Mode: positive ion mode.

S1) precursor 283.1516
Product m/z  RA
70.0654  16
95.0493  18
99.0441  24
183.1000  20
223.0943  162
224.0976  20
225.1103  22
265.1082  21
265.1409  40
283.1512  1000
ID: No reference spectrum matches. No formula scored well. Mass differences fit H2O to 265.1409. Small ions: 70.0654 C4H8N+. Elutes at 71 s.

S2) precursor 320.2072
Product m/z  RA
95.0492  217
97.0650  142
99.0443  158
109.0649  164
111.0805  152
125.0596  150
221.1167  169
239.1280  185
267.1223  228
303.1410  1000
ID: Tentative composition C15H30NO6+. This ion alone may not settle the call. Elutes at 75 s.

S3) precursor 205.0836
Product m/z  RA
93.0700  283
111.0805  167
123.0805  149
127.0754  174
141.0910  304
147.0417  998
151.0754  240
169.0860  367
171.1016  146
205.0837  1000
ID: Tentative composition C10H14NaO3+. Elutes at 71 s.
Possible structures for C10H14O3 [M+Na]+ (probability): 0.05 2,2,6-trimethyl-7,7a-dihydro-3aH-1,3-benzodioxol-4-one, CC1=CC(=O)C2OC(C)(C)OC2C1 | 0.04 2,2-dimethyl-4,4a,8,8a-tetrahydro-1,3-benzodioxin-5-one, CC1(C)OCC2C(=O)C=CCC2O1 | 0.03 2,2,3a-trimethyl-4,7a-dihydro-1,3-benzodioxol-5-one, CC1(C)OC2C=CC(=O)CC2(C)O1 | 0.88 not listed

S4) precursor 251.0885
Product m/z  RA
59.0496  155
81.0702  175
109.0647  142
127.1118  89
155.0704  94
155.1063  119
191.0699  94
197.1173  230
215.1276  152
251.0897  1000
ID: Tentative composition C11H16NaO5+. Elutes at 63 s.

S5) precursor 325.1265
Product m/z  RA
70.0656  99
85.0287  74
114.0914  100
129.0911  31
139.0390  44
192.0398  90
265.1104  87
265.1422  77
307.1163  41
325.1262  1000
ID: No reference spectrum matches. No formula scored well. Mass differences fit H2O to 307.1163. Small ions: 85.0287 C4H5O2+, 70.0656 C4H8N+. Often a marker: 70.0656 (proline immonium); isomers are possible. Elutes at 68 s.

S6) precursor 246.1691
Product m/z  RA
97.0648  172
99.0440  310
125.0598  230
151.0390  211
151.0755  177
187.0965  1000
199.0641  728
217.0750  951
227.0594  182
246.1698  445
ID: C12H24NO4+; most likely C12H24NO4 as [M]+. No structure assigned. Elutes at 58 s.
Possible structures for C12H24NO4 [M]+ (probability): 0.12 2-(6-carboxyhexanoyloxy)ethyl-trimethylazanium, C[N+](C)(C)CCOC(=O)CCCCCC(=O)O (in silico) | 0.88 not listed

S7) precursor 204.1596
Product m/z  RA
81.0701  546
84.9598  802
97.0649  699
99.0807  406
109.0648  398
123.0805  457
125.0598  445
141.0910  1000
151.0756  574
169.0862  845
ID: C10H22NO3+; most likely C10H18O3 as [M+NH4]+. No structure assigned. Elutes at 60 s.

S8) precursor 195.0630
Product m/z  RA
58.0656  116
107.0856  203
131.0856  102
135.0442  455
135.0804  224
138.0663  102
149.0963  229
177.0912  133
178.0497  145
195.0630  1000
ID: Tentative composition C8H12NaO4+. A better scan would help confirm this. Elutes at 66 s.

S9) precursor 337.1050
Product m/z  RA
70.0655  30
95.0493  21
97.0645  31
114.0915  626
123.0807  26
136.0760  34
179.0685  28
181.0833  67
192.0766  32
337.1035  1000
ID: Tentative composition C18H18NaO5+. A better scan would help confirm this. Elutes at 61 s.

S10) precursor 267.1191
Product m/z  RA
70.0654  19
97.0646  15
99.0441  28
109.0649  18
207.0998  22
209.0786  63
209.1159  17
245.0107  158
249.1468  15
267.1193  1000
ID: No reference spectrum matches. No formula scored well. Small ions: 70.0654 C4H8N+. Elutes at 73 s.

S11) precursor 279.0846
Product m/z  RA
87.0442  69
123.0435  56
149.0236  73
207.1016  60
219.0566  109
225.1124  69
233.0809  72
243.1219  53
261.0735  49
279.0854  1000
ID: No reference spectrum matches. No formula scored well. Mass differences fit H2O to 261.0735, CH2O2 to 233.0809. Small ions: 87.0442 C4H7O2+. Elutes at 67 s.

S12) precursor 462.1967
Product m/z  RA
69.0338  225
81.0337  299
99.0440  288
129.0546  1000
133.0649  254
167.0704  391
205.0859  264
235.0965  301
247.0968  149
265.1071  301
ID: C20H32NO11+; most likely C20H28O11 as [M+NH4]+. No structure assigned. Elutes at 73 s.

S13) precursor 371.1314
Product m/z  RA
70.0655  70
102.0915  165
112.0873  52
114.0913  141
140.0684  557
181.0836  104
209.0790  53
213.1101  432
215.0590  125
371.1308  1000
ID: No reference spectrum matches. No formula scored well. Small ions: 70.0655 C4H8N+. Elutes at 64 s.

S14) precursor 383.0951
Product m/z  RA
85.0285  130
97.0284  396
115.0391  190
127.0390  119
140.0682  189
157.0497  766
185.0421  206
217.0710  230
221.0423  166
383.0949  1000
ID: C15H20NaO10+; most likely C15H20O10 as [M+Na]+. No structure assigned. Elutes at 56 s.

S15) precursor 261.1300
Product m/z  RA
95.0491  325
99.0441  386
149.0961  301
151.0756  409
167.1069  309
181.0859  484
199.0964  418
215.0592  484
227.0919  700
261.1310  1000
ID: Tentative composition C10H22NaO6+. This ion alone may not settle the call. Elutes at 63 s.

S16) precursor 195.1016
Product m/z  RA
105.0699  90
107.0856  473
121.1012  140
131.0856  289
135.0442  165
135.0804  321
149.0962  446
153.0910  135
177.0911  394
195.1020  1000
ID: C11H15O3+; most likely C11H14O3 as [M+H]+. No structure assigned. Elutes at 74 s.
Possible structures for C11H14O3 [M+H]+ (probability): 0.18 Galiellalactone, CC1C=C2C(=O)OC3CCC(C1)C23O | 0.06 Dehydrololiolide, (R)-, CC1(C)CC(=O)CC2(C)OC(=O)C=C12 | 0.04 4a,5-dimethyl-4,5,6,7-tetrahydroisochromene-1,3-dione, CC1CCC=C2C(=O)OC(=O)CC21C | 0.03 8-methyl-2-oxatricyclo[6.3.0.01,5]undecane-3,9-dione, CC12CCC3CC(=O)OC31CCC2=O | 0.69 not listed

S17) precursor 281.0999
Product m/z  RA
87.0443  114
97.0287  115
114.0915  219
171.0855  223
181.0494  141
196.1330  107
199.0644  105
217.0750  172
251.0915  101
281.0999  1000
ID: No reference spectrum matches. No formula scored well. Small ions: 87.0443 C4H7O2+. Elutes at 57 s.

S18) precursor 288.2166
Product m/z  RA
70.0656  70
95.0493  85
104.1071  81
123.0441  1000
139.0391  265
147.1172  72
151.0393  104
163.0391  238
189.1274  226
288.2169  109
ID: Tentative composition C15H30NO4+. A better scan would help confirm this. Elutes at 69 s.

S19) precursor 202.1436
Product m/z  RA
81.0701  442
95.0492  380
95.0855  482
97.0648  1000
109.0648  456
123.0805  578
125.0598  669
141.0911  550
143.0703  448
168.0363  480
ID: C10H20NO3+; most likely C10H16O3 as [M+NH4]+. No structure assigned. Elutes at 71 s.

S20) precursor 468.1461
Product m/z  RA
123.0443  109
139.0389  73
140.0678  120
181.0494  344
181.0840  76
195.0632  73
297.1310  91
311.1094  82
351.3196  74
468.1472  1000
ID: Tentative composition C21H26NO11+. A better scan would help confirm this. Elutes at 65 s.

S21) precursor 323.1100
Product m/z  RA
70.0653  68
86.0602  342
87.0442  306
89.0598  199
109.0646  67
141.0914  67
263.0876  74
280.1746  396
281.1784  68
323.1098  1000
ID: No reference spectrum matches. No formula scored well. Mass differences fit C2H4O2 to 263.0876. Small ions: 89.0598 C4H9O2+, 87.0442 C4H7O2+, 86.0602 C4H8NO+, 70.0653 C4H8N+. Often a marker: 89.0598 (polyethylene glycol unit), 70.0653 (proline immonium); isomers are possible. Elutes at 69 s.

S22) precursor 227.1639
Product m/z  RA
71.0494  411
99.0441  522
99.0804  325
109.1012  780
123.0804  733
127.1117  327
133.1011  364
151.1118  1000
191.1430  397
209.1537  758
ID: C13H23O3+; most likely C13H22O3 as [M+H]+. No structure assigned. Elutes at 66 s.

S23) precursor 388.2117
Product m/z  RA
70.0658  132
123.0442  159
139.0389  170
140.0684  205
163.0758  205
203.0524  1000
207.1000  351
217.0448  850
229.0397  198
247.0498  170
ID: Tentative composition C22H30NO5+. A better scan would help confirm this. Elutes at 70 s.

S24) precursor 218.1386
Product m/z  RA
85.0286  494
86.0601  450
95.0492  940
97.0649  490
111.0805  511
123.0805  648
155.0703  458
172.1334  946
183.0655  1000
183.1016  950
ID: The ion is C10H20NO4+. Elutes at 61 s.

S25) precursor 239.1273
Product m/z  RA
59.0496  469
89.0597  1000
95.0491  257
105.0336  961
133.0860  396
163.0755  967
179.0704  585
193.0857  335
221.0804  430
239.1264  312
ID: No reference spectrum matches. No formula scored well. Mass differences fit C2H6O to 193.0857. Small ions: 89.0597 C4H9O2+, 59.0496 C3H7O+. Often a marker: 89.0597 (polyethylene glycol unit); isomers are possible. Elutes at 63 s.

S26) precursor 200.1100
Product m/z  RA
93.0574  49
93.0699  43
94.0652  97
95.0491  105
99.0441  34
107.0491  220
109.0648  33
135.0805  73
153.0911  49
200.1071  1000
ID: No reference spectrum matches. Candidate ion formulas, none certain: C10H18NOS+, score 0.58. Small ions: 94.0652 C6H8N+, 93.0699 C7H9+. Elutes at 60 s.

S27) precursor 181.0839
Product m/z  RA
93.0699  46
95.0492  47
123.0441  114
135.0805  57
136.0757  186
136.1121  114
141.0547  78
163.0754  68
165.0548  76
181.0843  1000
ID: Tentative composition C8H14NaO3+. A better scan would help confirm this. Elutes at 62 s.

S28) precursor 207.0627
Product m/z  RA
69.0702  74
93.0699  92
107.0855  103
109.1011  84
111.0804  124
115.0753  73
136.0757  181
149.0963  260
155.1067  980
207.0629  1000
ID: Tentative composition C9H12NaO4+. Much of the strong signal is not assigned to this ion. Elutes at 58 s.

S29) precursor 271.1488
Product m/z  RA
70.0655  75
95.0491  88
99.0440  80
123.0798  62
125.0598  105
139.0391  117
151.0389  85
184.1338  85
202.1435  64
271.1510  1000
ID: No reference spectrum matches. No formula scored well. Small ions: 70.0655 C4H8N+. Often a marker: 70.0655 (proline immonium); isomers are possible. Elutes at 75 s.

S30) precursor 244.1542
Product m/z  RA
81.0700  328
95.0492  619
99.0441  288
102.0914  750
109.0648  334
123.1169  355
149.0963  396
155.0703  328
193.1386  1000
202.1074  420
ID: The ion is C12H22NO4+. Elutes at 75 s.

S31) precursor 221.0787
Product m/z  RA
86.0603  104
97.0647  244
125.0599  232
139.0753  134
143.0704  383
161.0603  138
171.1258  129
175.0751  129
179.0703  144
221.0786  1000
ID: Tentative composition C10H14NaO4+. Elutes at 74 s.
Possible structures for C10H14O4 [M+Na]+ (probability): 0.10 3,4-diacetylhexane-2,5-dione, CC(=O)C(C(C)=O)C(C(C)=O)C(C)=O | 0.90 not listed

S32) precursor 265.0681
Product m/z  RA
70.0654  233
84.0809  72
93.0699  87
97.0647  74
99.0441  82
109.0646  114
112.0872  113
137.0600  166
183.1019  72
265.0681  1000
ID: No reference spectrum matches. No formula scored well. Small ions: 93.0699 C7H9+, 84.0809 C5H10N+, 70.0654 C4H8N+. Often a marker: 84.0809 (lysine or pipecolate immonium), 70.0654 (proline immonium); isomers are possible. Elutes at 66 s.

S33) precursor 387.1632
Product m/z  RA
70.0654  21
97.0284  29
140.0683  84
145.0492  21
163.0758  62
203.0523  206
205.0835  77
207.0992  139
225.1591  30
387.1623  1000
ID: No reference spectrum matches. Candidate ion formulas, none certain: C12H28N4O8P+, score 0.12. Mass differences fit C6H12O6 to 207.0992. Small ions: 70.0654 C4H8N+. Elutes at 75 s.

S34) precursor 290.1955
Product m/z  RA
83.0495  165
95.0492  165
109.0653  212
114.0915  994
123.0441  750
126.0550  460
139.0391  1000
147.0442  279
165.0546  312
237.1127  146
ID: Tentative composition C14H28NO5+. A better scan would help confirm this. Elutes at 59 s.

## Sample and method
Organism or sample type: Homo sapiens
MS platform: Q Exactive
This injection: method: C18 reverse phase, positive ESI, Q Exactive; material: oral cavity swab; extract: ethanol-water (9:1); time: day 2
Tags: SEED, untargeted metabolomics, fecal
